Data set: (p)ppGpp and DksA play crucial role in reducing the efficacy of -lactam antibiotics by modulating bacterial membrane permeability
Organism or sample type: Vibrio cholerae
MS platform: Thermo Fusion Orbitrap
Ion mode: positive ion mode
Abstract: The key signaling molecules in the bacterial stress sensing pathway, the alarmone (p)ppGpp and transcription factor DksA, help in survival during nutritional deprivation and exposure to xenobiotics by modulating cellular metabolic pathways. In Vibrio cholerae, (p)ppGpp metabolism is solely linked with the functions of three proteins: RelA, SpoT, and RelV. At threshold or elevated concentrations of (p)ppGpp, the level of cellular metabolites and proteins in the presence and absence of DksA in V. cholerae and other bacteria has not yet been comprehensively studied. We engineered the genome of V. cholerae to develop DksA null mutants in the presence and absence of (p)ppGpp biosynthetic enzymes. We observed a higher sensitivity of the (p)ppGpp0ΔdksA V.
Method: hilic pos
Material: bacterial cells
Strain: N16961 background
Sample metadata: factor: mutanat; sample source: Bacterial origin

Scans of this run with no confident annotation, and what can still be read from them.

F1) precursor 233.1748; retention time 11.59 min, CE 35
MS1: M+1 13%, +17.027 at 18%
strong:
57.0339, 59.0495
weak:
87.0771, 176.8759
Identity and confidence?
Best ion formula, uncertain: C12H25O4+. Confidence 0.88.
Peak formulas, by exact mass: 57.0339 C3H5O+; 59.0495 C3H7O+
Possible structures (probability): 4% CC(O)COC(C)COCC(C)OCC(C)O as [M+H-H2O]+; 4% Tetrapropylene glycol, CC(O)COC(C)COC(C)COC(C)CO as [M+H-H2O]+; 3% CC=COCC(C)OCC(C)OCC(C)O as [M+H]+; 89% other

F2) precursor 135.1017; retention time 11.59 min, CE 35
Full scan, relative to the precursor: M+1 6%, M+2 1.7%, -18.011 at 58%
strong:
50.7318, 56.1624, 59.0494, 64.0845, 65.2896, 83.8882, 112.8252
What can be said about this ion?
C6H15O3+; most likely C6H14O3 as [M+H]+. No structure assigned. Much of the strong signal is not assigned to this ion.

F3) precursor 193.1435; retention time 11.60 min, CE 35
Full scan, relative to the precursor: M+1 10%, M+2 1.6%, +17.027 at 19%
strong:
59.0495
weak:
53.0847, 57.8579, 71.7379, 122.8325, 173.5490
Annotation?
The ion is C9H21O4+. This scan alone may not settle the call. Confidence 0.96.
Peak formulas, by exact mass: 59.0495 C3H7O+
Possible structures for C9H20O4 [M+H]+ (probability): 13% 3-[3-(3-hydroxypropoxy)propoxy]propan-1-ol, OCCCOCCCOCCCO; 7% CC(CO)OCCCOCCCO (in silico); 3% CCOCCC(OCC)OCCO (in silico); 77% other

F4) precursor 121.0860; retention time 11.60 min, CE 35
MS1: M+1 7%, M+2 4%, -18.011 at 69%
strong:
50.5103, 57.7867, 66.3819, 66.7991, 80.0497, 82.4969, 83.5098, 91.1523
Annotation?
The ion is C5H13O3+. This scan alone may not settle the call. Much of the strong signal is not assigned to this ion.

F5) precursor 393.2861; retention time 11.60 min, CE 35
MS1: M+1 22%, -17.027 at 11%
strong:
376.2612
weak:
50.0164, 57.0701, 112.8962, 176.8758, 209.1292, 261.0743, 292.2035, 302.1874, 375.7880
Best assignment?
Best ion formula, uncertain: C21H37N4O3+. This scan alone may not settle the call. Confidence 0.87.
Peak formulas, by exact mass: 57.0701 C4H9+; 209.1292 C11H17N2O2+; 292.2035 C16H26N3O2+; 376.2612 C21H34N3O3+ loss of NH3

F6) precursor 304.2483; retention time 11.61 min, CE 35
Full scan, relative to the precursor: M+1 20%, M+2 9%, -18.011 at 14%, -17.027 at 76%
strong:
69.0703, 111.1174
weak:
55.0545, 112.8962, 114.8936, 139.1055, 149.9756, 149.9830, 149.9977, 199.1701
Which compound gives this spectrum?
Tentatively 2,2,4-Trimethyl-1,3-pentadienol diisobutyrate, CC(C)C(=O)OCC(C)(C)C(OC(=O)C(C)C)C(C)C (C16H30O4, [M+NH4]+). Another ion of the same compound would help confirm this. Confidence 0.50.
Peak formulas, by exact mass: 55.0545 C4H7+; 69.0703 C5H9+; 111.1174 C8H15+; 199.1701 C12H23O2+

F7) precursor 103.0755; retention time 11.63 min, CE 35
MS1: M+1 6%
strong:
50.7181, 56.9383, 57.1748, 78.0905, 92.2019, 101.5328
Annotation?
The ion is C5H11O2+. This scan alone may not settle the call. Much of the strong signal is not assigned to this ion.

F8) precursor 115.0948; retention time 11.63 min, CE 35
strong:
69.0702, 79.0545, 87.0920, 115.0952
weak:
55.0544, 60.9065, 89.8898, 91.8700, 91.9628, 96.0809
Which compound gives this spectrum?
Tentatively Caprolactam, OC1=NCCCCC1 (C6H11NO, [M+H]+). The selected precursor is its M+1 isotope peak. Confidence 0.68. The spectrum may be mixed.

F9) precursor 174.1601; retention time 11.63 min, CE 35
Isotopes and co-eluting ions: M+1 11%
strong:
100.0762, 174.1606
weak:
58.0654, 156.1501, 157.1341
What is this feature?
Tentatively N-[3-(3-aminopropylamino)propyl]acetamide, CC(=O)NCCCNCCCN (C8H19N3O, [M+H]+). Likely class: Carboxylic acids and derivatives. Confidence 0.52.
Peak formulas, by exact mass: 58.0654 C3H8N+; 100.0762 C5H10NO+ loss of C3H10N2; 156.1501 C8H18N3+ loss of H2O; 157.1341 C8H17N2O+ loss of NH3; 174.1606 C8H20N3O+ precursor
Possible structures for C8H19N3O [M+H]+ (probability): 52% N-[3-(3-aminopropylamino)propyl]acetamide, CC(=O)NCCCNCCCN; 48% other

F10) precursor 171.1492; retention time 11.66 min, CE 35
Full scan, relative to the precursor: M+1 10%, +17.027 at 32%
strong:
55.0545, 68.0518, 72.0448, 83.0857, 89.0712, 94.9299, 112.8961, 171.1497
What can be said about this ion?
Tentatively 3-Cyclohexyl-1,1-dimethylurea, CN(C)C(=O)NC1CCCCC1 (C9H18N2O, [M+H]+). Confidence 0.60.
Peak formulas, by exact mass: 55.0545 C4H7+; 72.0448 C3H6NO+ loss of C6H13N; 83.0857 C6H11+ loss of C3H8N2O; 89.0712 C3H9N2O+ loss of C6H10; 171.1497 C9H19N2O+ precursor
Possible structures for C9H18N2O [M+H]+ (probability): 60% 3-Cyclohexyl-1,1-dimethylurea, CN(C)C(=O)NC1CCCCC1; 5% N,N,4,4,6-pentamethyl-5,6-dihydro-1,3-oxazin-2-amine, CC1CC(C)(C)N=C(N(C)C)O1; 35% other

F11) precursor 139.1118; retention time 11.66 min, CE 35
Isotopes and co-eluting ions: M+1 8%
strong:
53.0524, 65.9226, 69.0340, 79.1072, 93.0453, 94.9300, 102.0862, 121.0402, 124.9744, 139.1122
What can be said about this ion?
The ion is C9H15O+. This scan alone may not settle the call.

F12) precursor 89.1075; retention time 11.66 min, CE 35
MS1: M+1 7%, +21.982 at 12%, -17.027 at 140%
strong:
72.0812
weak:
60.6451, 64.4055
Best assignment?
C4H13N2+; most likely C4H12N2 as [M+H]+. No structure assigned. Likely class: Organonitrogen compounds. This scan alone may not settle the call. Confidence 0.80.
Peak formulas, by exact mass: 72.0812 C4H10N+ loss of NH3
Possible structures for C4H12N2 [M+H]+ (probability): 33% Putrescine, NCCCCN; 4% 1,1-Dimethylethylenediamine, CN(C)CCN; 4% N-Ethylethylenediamine, CCNCCN; 59% other

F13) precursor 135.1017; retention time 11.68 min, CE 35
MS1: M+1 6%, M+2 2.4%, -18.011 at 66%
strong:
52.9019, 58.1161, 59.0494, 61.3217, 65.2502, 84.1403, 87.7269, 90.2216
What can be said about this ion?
The ion is C6H15O3+. This scan alone may not settle the call. Much of the strong signal is not assigned to this ion.

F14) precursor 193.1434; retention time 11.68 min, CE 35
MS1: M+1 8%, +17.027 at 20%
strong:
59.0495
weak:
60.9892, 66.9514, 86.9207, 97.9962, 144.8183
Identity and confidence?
Best ion formula, uncertain: C9H21O4+. Confidence 0.88.
Peak formulas, by exact mass: 59.0495 C3H7O+

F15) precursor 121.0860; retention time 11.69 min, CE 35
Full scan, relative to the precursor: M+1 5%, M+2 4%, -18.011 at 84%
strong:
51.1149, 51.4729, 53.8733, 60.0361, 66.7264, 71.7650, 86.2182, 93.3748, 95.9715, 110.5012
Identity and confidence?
Best ion formula, uncertain: C5H13O3+. Another ion of the same compound would help confirm this. Much of the strong signal is not assigned to this ion.

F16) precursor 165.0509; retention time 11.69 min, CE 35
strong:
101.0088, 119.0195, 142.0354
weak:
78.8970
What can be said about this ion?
Likely magnesium adduct ion: MgC6H9N2O2+. Confidence 0.65.

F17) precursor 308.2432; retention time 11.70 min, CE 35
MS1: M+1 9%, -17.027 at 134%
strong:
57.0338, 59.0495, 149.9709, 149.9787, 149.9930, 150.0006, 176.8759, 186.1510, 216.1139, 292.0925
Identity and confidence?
Best ion formula, uncertain: C15H34NO5+. Another ion of the same compound would help confirm this. Much of the strong signal is not assigned to this ion.

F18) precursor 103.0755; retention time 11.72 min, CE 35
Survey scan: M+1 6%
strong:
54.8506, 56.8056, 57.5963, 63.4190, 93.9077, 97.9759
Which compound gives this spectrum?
Best ion formula, uncertain: C5H11O2+. This scan alone may not settle the call. Much of the strong signal is not assigned to this ion.

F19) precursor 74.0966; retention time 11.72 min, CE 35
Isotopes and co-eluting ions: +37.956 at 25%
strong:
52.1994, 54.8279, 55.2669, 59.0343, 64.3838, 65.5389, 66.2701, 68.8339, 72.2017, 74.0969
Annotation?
Best ion formula, uncertain: C4H12N+. Much of the strong signal is not assigned to this ion.

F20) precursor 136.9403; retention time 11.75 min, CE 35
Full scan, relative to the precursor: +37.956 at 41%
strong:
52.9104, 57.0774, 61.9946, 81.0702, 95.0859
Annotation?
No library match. No formula scored well.

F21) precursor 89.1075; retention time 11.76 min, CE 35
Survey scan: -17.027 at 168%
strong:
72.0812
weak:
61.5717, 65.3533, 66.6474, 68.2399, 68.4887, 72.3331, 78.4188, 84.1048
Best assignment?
C4H13N2+; most likely C4H12N2 as [M+H]+. No structure assigned. Likely class: Organonitrogen compounds. This scan alone may not settle the call. Confidence 0.78.
Peak formulas, by exact mass: 72.0812 C4H10N+ loss of NH3
Possible structures for C4H12N2 [M+H]+ (probability): 33% Putrescine, NCCCCN; 4% 1,1-Dimethylethylenediamine, CN(C)CCN; 4% N-Ethylethylenediamine, CCNCCN; 59% other

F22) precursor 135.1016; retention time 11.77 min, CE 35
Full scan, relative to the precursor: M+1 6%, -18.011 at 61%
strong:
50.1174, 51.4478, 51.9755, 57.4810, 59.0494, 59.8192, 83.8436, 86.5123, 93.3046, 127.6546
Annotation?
C6H15O3+; most likely C6H14O3 as [M+H]+. No structure assigned. Much of the strong signal is not assigned to this ion.

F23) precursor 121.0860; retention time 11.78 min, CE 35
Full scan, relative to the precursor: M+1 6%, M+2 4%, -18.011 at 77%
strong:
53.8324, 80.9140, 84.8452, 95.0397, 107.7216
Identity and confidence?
Best ion formula, uncertain: C5H13O3+. This scan alone may not settle the call. Much of the strong signal is not assigned to this ion.

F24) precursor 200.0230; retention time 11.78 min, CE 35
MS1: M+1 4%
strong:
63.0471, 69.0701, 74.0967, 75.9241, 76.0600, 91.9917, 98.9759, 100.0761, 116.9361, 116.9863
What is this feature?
Reads as inorganic or metal-containing ion. This scan alone may not settle the call. Confidence 0.78.

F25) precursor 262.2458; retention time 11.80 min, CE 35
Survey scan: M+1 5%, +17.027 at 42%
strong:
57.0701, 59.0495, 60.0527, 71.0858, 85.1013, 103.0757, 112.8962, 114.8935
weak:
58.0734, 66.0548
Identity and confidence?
The ion is C15H33O3+. The selected precursor is its M+1 isotope peak.

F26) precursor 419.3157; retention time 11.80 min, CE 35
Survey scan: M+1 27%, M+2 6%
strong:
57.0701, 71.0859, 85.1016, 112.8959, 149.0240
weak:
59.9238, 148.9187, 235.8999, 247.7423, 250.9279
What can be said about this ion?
C26H43O4+; most likely C26H42O4 as [M+H]+. No structure assigned. Likely class: Benzene and substituted derivatives. This scan alone may not settle the call. Confidence 0.93.
Peak formulas, by exact mass: 57.0701 C4H9+; 71.0859 C5H11+; 85.1016 C6H13+; 149.0240 C8H5O3+
Possible structures for C26H42O4 [M+H]+ (probability): 30% Diisononyl phthalate, CC(C)CCCCCCOC(=O)c1ccccc1C(=O)OCCCCCCC(C)C; 6% Bis(3,5,5-trimethylhexyl) phthalate, CC(CCOC(=O)c1ccccc1C(=O)OCCC(C)CC(C)(C)C)CC(C)(C)C; 3% Dinonyl phthalate, CCCCCCCCCOC(=O)c1ccccc1C(=O)OCCCCCCCCC; 3% Octyl decyl phthalate, CCCCCCCCCCOC(=O)c1ccccc1C(=O)OCCCCCCCC; 58% other

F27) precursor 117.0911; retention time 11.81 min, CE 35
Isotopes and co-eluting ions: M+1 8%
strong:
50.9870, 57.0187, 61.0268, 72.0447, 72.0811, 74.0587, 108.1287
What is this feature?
C6H13O2+; most likely C6H12O2 as [M+H]+. No structure assigned. Much of the strong signal is not assigned to this ion.

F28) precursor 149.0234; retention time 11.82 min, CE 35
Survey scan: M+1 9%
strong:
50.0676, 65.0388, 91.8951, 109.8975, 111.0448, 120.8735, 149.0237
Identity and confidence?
The ion is C8H5O3+. Much of the strong signal is not assigned to this ion.

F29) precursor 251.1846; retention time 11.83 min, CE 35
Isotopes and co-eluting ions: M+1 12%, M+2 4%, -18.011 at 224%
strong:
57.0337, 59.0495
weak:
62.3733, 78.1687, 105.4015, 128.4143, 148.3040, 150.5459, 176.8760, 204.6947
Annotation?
Tentatively Tetrapropylene glycol, CC(O)COC(C)COC(C)COC(C)CO (C12H26O5, [M+H]+). Likely class: Organooxygen compounds. Confidence 0.53.
Peak formulas, by exact mass: 57.0337 C3H5O+; 59.0495 C3H7O+
Possible structures for C12H26O5 [M+H]+ (probability): 53% Tetrapropylene glycol, CC(O)COC(C)COC(C)COC(C)CO; 6% CC(O)COC(C)COCC(C)OCC(C)O; 5% 1-[2-[2-(2-hydroxypropoxy)propoxy]propoxy]propan-2-ol, CC(O)COCC(C)OCC(C)OCC(C)O; 5% CC(O)COCC(C)OC(C)COCC(C)O; 5% 3-[3-[3-(3-hydroxypropoxy)propoxy]propoxy]propan-1-ol, OCCCOCCCOCCCOCCCO; 26% other

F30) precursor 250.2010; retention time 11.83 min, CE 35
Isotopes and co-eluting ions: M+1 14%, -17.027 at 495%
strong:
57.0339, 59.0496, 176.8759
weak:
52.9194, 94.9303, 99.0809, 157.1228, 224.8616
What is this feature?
Best ion formula, uncertain: C12H28NO4+. Confidence 0.67.
Peak formulas, by exact mass: 57.0339 C3H5O+; 59.0496 C3H7O+; 99.0809 C6H11O+; 157.1228 C9H17O2+ loss of C3H11NO2
Possible structures for C12H24O4 [M+NH4]+ (probability): 31% C=CCOCC(C)OCC(C)OCC(C)O; 5% 2-[2-(2-prop-2-enoxypropoxy)propoxy]propan-1-ol, C=CCOC(C)COC(C)COC(C)CO; 64% other
